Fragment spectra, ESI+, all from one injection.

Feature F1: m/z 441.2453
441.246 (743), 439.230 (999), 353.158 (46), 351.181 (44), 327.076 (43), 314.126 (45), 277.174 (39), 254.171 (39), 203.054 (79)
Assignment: C21H38NaO8+; most likely C21H38O8 as [M+Na]+. No structure assigned. Elutes at 4.4 min.

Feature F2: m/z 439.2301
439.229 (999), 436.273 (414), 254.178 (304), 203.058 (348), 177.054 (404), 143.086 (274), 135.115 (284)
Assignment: Tentative composition C21H36NaO8+. Elutes at 4.5 min.

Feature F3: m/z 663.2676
645.254 (141), 622.031 (192), 524.197 (111), 523.193 (338), 507.194 (124), 506.189 (503, C24H30N2O10+•), 505.184 (999, C24H29N2O10+ (loss of C10H10N2)), 504.177 (219, C27H26N3O7+ (loss of C7H13NO3)), 492.181 (150, C31H26NO5+ (loss of C3H13N3O5)), 474.164 (502, C23H26N2O9+•), 473.159 (523, C26H23N3O6+•), 472.150 (378, C26H22N3O6+ (loss of C8H17NO4)), 461.188 (162, C18H29N4O10+), 460.188 (234, C26H26N3O5+), 446.172 (116, C25H24N3O5+), 442.179 (152), 379.244 (111), 309.122 (135, C15H19NO6+•)
Assignment: Tentative composition C34H39N4O10+. Confidence 0.50. Elutes at 4.6 min.

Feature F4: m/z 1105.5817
604.429 (149), 603.427 (311), 585.414 (255), 458.372 (293), 457.368 (999, C30H49O3+), 440.360 (272), 439.357 (939, C30H47O2+), 423.359 (113), 422.351 (200), 421.348 (572, C30H45O+), 305.088 (119, C12H17O9+), 287.077 (103, C12H15O8+), 163.062 (124), 159.029 (181, C6H7O5+), 147.065 (502, C6H11O4+), 141.019 (352, C6H5O4+), 129.055 (517, C6H9O3+), 85.029 (129, C4H5O2+)
Assignment: [M+H]+ of C54H88O23; a weak lead is CC1OC(OC2C(OC3C(OC4CCC5(C)C(CCC6(C)C5CC=C5C7CC(C)(CO)CC(OC8OC(C)C(O)C(O)C8O)C7(C)CCC56C)C4(C)CO)OC(C(=O)O)C(O)C3O)OC(CO)C(O)C2O)C(O)C(O)C1O or something close to it. Confidence 0.52. Elutes at 4.7 min.
Candidates for C54H88O23 [M+H]+, with the chance of each: Primulic acid, CC1OC(OC2C(OC3CCC4(C)C(CCC5(C)C4CC=C4C6CC(C)(C)CCC6(CO)C(O)CC45C)C3(C)C)OC(C(=O)O)C(OC3OC(COC4OC(CO)C(O)C(O)C4O)C(O)C(O)C3O)C2O)C(O)C(O)C1O (8%); CC1OC(OC2C(OC3C(OC4CCC5(C)C(CCC6(C)C5CC=C5C7CC(C)(CO)CC(OC8OC(C)C(O)C(O)C8O)C7(C)CCC56C)C4(C)CO)OC(C(=O)O)C(O)C3O)OC(CO)C(O)C2O)C(O)C(O)C1O (3%); CC1OC(OC2C(OC3OC(CO)C(O)C(O)C3OC3OC(CO)C(O)C(O)C3O)OC(C(=O)OC3CCC4(C)C(CCC5(C)C4CC=C4C6CC(C)(C)CCC6(CO)C(O)CC45C)C3(C)C)C(O)C2O)C(O)C(O)C1O (3%); not listed (86%)

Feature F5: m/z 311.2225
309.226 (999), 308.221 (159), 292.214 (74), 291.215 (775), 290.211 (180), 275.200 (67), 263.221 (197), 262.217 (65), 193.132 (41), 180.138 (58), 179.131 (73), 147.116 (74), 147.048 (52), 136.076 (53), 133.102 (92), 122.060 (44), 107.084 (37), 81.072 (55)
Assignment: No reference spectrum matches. Formula: undetermined. Precursor loses CH4S to 263.221. Elutes at 4.7 min.

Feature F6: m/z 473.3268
425.308 (461, C28H41O3+ (loss of CH4O2)), 309.201 (247), 203.144 (774, C14H19O+), 201.166 (395), 187.148 (999, C14H19+), 175.151 (296), 163.109 (232), 161.133 (201, C12H17+), 158.117 (302), 149.131 (212), 147.115 (452), 145.101 (404, C11H13+), 143.086 (207, C11H11+), 137.059 (282, C8H9O2+), 135.118 (263), 135.080 (377, C9H11O+), 119.088 (258), 105.069 (249, C8H9+)
Assignment: Tentative composition C29H45O5+. Confidence 0.88. Elutes at 5.2 min.

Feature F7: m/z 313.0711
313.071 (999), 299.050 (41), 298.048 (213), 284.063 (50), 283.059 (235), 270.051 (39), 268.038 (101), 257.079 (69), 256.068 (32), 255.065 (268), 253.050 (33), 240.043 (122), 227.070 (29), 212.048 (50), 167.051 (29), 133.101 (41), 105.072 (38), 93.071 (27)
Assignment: C17H13O6+; most likely C17H12O6 as [M+H]+. No structure assigned. Elutes at 5.3 min.

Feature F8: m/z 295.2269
183.116 (40), 163.114 (76), 161.134 (40), 161.094 (42), 151.114 (49), 151.076 (44, C9H11O2+ (loss of C9H20O)), 147.116 (63, C11H15+ (loss of C7H16O3)), 145.102 (67, C11H13+ (loss of C7H18O3)), 138.062 (59), 137.060 (999, C8H9O2+ (loss of C10H22O)), 133.100 (142), 109.066 (45), 107.086 (154, C8H11+ (loss of C10H20O3)), 105.070 (169, C8H9+ (loss of C10H22O3)), 95.085 (55, C7H11+), 93.071 (45), 81.070 (85, C6H9+), 79.056 (47)
Assignment: Tentative composition C18H31O3+. The call may need more than this one scan. Confidence 0.54. Elutes at 5.8 min.

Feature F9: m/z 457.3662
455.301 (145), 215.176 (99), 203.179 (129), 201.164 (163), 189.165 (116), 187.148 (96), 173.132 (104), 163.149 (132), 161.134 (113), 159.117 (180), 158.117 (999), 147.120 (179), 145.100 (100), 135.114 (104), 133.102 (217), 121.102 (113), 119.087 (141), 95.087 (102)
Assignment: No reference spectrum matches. Formula: undetermined. Low-mass fragments fit 173.132 C13H17+, 163.149 C12H19+, 159.117 C12H15+, 133.102 C10H13+, 121.102 C9H13+. Elutes at 5.9 min.

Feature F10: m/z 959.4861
474.330 (129), 473.326 (442, C29H45O5+), 456.319 (109), 455.316 (353, C29H43O4+), 437.306 (50, C29H41O3+), 428.325 (51), 427.322 (147, C28H43O3+), 409.310 (96, C28H41O2+), 391.301 (32), 326.116 (91), 325.113 (565, C12H21O10+), 289.091 (63), 164.064 (56), 163.060 (876, C6H11O5+), 146.053 (73), 145.050 (999, C6H9O4+), 127.039 (148, C6H7O3+), 85.029 (80, C4H5O2+)
Assignment: Tentative composition C47H75O20+. Confidence 0.88. Elutes at 5.9 min.

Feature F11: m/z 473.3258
456.318 (180), 455.317 (350, C29H43O4+ (loss of H2O)), 409.310 (249, C28H41O2+ (loss of CH2O2 + H2O)), 203.141 (313), 201.164 (383, C15H21+), 189.164 (189, C14H21+), 188.152 (215), 187.148 (999, C14H19+), 173.131 (243), 163.147 (276), 161.133 (190, C12H17+), 159.117 (260, C12H15+), 149.132 (308, C11H17+), 147.116 (191), 145.099 (251), 133.102 (223, C10H13+), 121.102 (191, C9H13+), 107.086 (174, C8H11+)
Assignment: C29H45O5+; most likely C29H44O5 as [M+H]+. No structure assigned. Confidence 0.89. Elutes at 5.9 min.

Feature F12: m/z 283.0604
283.061 (720, C16H11O5+ (precursor)), 268.037 (198, C15H8O5+•), 256.068 (110), 255.066 (633, C15H11O4+ (loss of CO)), 252.041 (55), 240.043 (87), 239.070 (124, C15H11O3+ (loss of CO2)), 228.074 (147), 227.070 (999, C14H11O3+ (loss of C2O2)), 224.046 (81), 213.050 (49), 212.077 (56), 212.047 (356, C13H8O3+•), 211.076 (420, C14H11O2+ (loss of C2O3)), 196.053 (222, C13H8O2+•), 184.053 (79), 171.080 (187), 168.058 (117, C12H8O+•)
Assignment: [M+H]+ of C16H10O5; a weak lead is 9-O-Methylcoumestrol, COc1ccc2c(c1)oc1c3ccc(O)cc3oc(=O)c21 or something close to it. Class: Isoflavonoids. Confidence 0.51. Elutes at 5.9 min.
Candidates for C16H10O5 [M+H]+, with the chance of each: 9-O-Methylcoumestrol, COc1ccc2c(c1)oc1c3ccc(O)cc3oc(=O)c21 (27%); 3-O-Methylcoumestrol, COc1ccc2c(c1)oc(=O)c1c3ccc(O)cc3oc21 (13%); 8-hydroxy-3-methoxy-[1]benzofuro[3,2-c]chromen-6-one, COc1ccc2c(c1)oc(=O)c1c3cc(O)ccc3oc21 (9%); not listed (51%)

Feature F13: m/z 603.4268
458.374 (290), 457.368 (839, C30H49O3+ (loss of C6H10O4)), 439.357 (836, C30H47O2+ (loss of C6H12O5)), 421.346 (558), 411.362 (789), 219.174 (317, C15H23O+), 207.175 (274, C14H23O+), 203.179 (406, C15H23+), 189.165 (418, C14H21+), 177.163 (281), 163.148 (320, C12H19+), 149.135 (349), 135.118 (726, C10H15+), 129.055 (999, C6H9O3+), 121.102 (279, C9H13+), 109.102 (275, C8H13+), 85.030 (800, C4H5O2+), 71.051 (291)
Assignment: C36H59O7+; most likely C36H58O7 as [M+H]+. No structure assigned. Confidence 0.82. Elutes at 6.0 min.

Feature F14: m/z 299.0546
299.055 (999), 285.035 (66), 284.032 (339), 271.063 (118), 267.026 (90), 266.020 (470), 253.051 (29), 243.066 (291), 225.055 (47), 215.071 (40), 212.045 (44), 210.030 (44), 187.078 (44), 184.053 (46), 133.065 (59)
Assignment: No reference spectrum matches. Candidate ion formulas, none certain: C11H12ClN4O4+ (71% of fragment height); C8H15N2O8S+ (51% of fragment height). Precursor loses C2H2O3 to 225.055. Elutes at 6.2 min.

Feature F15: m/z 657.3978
657.398 (999, C36H58NaO9+ (precursor)), 655.438 (10), 655.349 (57), 654.395 (13), 566.871 (17), 566.376 (26), 499.385 (17), 483.379 (22), 482.369 (140), 481.366 (312, C30H50NaO3+ (loss of C6H8O6)), 335.225 (13), 316.288 (22), 217.032 (28, C6H10NaO7+), 199.019 (31)
Assignment: C36H58NaO9+; most likely C36H58O9 as [M+Na]+. No structure assigned. This scan alone may not settle the call. Confidence 0.92. Elutes at 6.3 min.
Candidates for C36H58O9 [M+Na]+, with the chance of each: soyasapogenol B 3-O-beta-glucuronide, CC1(C)CC(O)C2(C)CCC3(C)C(=CCC4C5(C)CCC(OC6OC(C(=O)O)C(O)C(O)C6O)C(C)(CO)C5CCC43C)C2C1 (10%); not listed (90%)

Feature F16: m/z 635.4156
441.374 (524, C30H49O2+ (loss of C6H10O7)), 424.366 (287), 423.362 (886, C30H47O+), 247.207 (221), 233.190 (160, C16H25O+), 229.194 (164), 221.190 (184, C15H25O+), 219.174 (202, C15H23O+), 217.197 (269), 215.180 (247, C16H23+), 203.179 (491, C15H23+), 201.164 (192, C15H21+), 189.164 (242, C14H21+), 177.165 (248, C13H21+), 175.148 (242, C13H19+), 163.149 (254, C12H19+), 141.019 (999, C6H5O4+), 109.101 (163, C8H13+)
Assignment: C36H59O9+; most likely C36H58O9 as [M+H]+. No structure assigned. Confidence 0.86. Elutes at 6.3 min.
Candidates for C36H58O9 [M+H]+, with the chance of each: soyasapogenol B 3-O-beta-glucuronide, CC1(C)CC(O)C2(C)CCC3(C)C(=CCC4C5(C)CCC(OC6OC(C(=O)O)C(O)C(O)C6O)C(C)(CO)C5CCC43C)C2C1 (17%); not listed (83%)

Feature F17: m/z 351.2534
260.208 (195), 259.205 (999, C18H27O+ (loss of C3H8O3)), 259.126 (175), 173.132 (179, C13H17+ (loss of C8H18O4)), 161.133 (240, C12H17+ (loss of C9H18O4)), 147.119 (368), 145.102 (267, C11H13+), 135.118 (415, C10H15+), 133.100 (563), 131.085 (254, C10H11+), 121.101 (297, C9H13+), 119.086 (764, C9H11+), 117.072 (209), 107.086 (327, C8H11+), 105.070 (270, C8H9+), 93.070 (456, C7H9+), 91.055 (163, C7H7+), 79.056 (237)
Assignment: C21H35O4+; most likely C21H34O4 as [M+H]+. No structure assigned. Confidence 0.92. Elutes at 6.3 min.

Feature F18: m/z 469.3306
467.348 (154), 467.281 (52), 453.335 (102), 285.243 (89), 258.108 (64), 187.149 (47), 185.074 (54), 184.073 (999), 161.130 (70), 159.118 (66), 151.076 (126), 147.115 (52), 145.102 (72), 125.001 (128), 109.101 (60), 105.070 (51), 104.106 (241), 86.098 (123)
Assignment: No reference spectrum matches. Formula: undetermined. Low-mass fragments fit 159.118 C12H15+, 151.076 C9H11O2+, 145.102 C11H13+, 109.101 C8H13+, 105.070 C8H9+. Elutes at 6.4 min.

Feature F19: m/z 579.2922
577.328 (74), 337.273 (384), 337.209 (57), 317.067 (92, C16H13O7+), 263.239 (231), 245.227 (170, C18H29+), 163.147 (58), 161.136 (59), 155.010 (999, C3H8O5P+), 149.133 (66, C11H17+), 137.131 (55), 135.117 (94, C10H15+), 133.106 (54), 123.117 (78, C9H15+), 109.101 (53, C8H13+), 98.984 (59, H4O4P+), 95.086 (131, C7H11+), 81.070 (57, C6H9+)
Assignment: Tentative composition C27H48O11P+. Confidence 0.80. Elutes at 6.6 min.

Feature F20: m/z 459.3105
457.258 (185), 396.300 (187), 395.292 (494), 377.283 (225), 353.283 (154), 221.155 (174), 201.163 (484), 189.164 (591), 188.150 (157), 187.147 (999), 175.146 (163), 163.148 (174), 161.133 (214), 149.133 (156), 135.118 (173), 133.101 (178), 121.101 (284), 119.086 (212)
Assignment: Tentative composition C28H43O5+. Elutes at 6.6 min.

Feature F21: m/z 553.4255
553.425 (999, C36H57O4+ (precursor)), 535.415 (124, C36H55O3+ (loss of H2O)), 369.280 (72, C25H37O2+ (loss of C11H20O2)), 355.264 (90, C24H35O2+ (loss of C12H22O2)), 199.149 (67, C15H19+), 185.134 (88, C14H17+), 171.119 (111), 169.102 (66, C13H13+), 159.117 (125, C12H15+), 157.101 (103, C12H13+), 149.132 (63, C11H17+), 147.118 (77, C11H15+), 145.101 (101, C11H13+), 133.103 (76), 131.086 (75, C10H11+), 119.087 (68), 105.069 (68), 95.087 (77)
Assignment: Tentative composition C36H57O4+. Confidence 0.69. Elutes at 6.7 min.

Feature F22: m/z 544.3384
544.337 (164), 542.331 (196), 541.326 (415), 487.283 (45), 486.266 (311), 485.266 (999, C23H43NaO7P+ (loss of C3H9N)), 369.196 (46), 351.180 (86), 340.294 (60), 339.290 (186, C21H39O3+), 333.204 (43), 317.210 (149), 256.227 (42), 250.175 (50), 146.984 (90, C4H4O4P+), 121.101 (42, C9H13+), 104.107 (378, C5H14NO+), 86.098 (76)
Assignment: C26H52NNaO7P+; most likely C26H52NO7P as [M+Na]+. No structure assigned. Confidence 0.95. Elutes at 7.2 min.

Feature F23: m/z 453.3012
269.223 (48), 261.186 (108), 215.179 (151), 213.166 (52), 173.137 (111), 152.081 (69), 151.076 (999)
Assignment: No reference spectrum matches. Candidate ion formulas, none certain: C29H41O4+ (48% of fragment height). Low-mass fragments fit 151.076 C9H11O2+. Elutes at 7.7 min.

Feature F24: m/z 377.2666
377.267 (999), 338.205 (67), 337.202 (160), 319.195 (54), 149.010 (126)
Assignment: Ion formula C21H38NaO4+; adduct and structure open. Another ion of the same compound would help confirm this. Elutes at 8.1 min.

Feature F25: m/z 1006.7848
697.475 (34), 604.538 (149), 603.533 (327), 602.523 (234), 601.521 (555, C39H69O4+), 597.485 (36), 428.263 (38), 426.242 (32), 402.240 (32), 309.299 (202), 308.295 (999, C20H38NO+), 307.286 (83), 306.279 (565)
Assignment: C59H109NO9P+; most likely C59H108NO9P as [M+H]+. No structure assigned. Confidence 0.94. Elutes at 9.3 min.
Candidates for C59H108NO9P [M+H]+, with the chance of each: CCCCCC=CCC=CCCCCCCCC(=O)OC(COC(=O)CCCCCCCC=CCCCCCCCC)COP(=O)(O)OCCNC(=O)CCCCCCCC=CCCCCCCCC (26%); CCCC=CCC=CCCCCCCCC(=O)OCC(COP(=O)(O)OCCNC(=O)CCCCCCCC=CCCCCCCCC)OC(=O)CCCCCCCCCC=CCCCCCCCC (3%); not listed (71%)

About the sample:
Source given for the study: food metagenome
Acquired on: maXis
Sample: extract: ethanol; method: C18 RP-UHPLC, positive mode LC-MS/MS, Bruker maXis Impact; food description: Mazuri Cu wire pellet 790 ppm; material: Grain_mixtures_zoo_foods_other_plant
Project: GFOP - Food - Plate22 grain complex
